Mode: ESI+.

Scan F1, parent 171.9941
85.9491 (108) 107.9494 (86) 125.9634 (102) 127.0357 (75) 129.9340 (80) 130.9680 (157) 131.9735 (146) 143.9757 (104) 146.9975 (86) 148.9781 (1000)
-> Reads as inorganic or metal-containing ion. Observed at 633 s.

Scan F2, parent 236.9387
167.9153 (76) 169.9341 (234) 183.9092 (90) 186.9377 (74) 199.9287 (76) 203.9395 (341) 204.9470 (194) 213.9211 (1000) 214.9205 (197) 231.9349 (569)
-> Reads as inorganic or metal-containing ion. Observed at 646 s.

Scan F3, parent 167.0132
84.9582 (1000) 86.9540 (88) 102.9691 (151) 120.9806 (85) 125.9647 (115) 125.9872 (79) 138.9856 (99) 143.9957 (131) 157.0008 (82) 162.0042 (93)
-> Reads as inorganic or metal-containing ion. Observed at 638 s.

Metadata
Organism or sample type: Homo sapiens
Mass spectrometer: maXis
Sample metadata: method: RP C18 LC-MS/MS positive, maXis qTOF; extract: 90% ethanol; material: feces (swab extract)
Study: AMG 500 antibiotics 09222016
Keywords: Fecal, American Gut, antibiotic
